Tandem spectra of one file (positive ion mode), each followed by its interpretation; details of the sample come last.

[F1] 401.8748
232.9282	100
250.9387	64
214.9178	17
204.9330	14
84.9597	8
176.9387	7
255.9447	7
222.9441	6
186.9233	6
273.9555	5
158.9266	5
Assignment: Likely inorganic or metal-containing ion. Estimated probability 0.80. RT 791 s.

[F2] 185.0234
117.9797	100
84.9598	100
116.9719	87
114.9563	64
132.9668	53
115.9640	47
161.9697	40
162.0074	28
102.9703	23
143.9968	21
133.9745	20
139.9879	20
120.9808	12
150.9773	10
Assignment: Likely inorganic or metal-containing ion. Estimated probability 0.80. RT 790 s.

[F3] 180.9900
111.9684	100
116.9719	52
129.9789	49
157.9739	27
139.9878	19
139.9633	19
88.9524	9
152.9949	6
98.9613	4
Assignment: Likely inorganic or metal-containing ion. Estimated probability 0.80. RT 791 s.

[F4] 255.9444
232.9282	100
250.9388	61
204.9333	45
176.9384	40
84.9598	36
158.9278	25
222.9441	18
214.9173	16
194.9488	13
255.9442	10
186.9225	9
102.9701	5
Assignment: Likely inorganic or metal-containing ion. Estimated probability 0.80. RT 790 s.

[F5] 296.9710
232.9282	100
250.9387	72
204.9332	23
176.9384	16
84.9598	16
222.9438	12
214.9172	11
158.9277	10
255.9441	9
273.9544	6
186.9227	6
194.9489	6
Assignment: Likely inorganic or metal-containing ion. Estimated probability 0.80. RT 790 s.

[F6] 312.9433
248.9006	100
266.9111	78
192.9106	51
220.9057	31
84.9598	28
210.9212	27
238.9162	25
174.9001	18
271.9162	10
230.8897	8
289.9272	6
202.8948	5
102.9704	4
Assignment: Likely inorganic or metal-containing ion. Estimated probability 0.80. RT 792 s.

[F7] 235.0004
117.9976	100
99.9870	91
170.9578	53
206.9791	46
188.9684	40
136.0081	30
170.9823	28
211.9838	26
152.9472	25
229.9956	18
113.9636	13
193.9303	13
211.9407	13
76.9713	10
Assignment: Likely inorganic or metal-containing ion. A better scan would help confirm this. Estimated probability 0.78. RT 790 s.

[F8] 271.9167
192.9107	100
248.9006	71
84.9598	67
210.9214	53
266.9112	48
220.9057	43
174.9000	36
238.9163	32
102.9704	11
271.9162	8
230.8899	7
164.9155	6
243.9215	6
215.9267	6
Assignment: Likely inorganic or metal-containing ion. Estimated probability 0.80. RT 789 s.

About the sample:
MS platform: Q Exactive
This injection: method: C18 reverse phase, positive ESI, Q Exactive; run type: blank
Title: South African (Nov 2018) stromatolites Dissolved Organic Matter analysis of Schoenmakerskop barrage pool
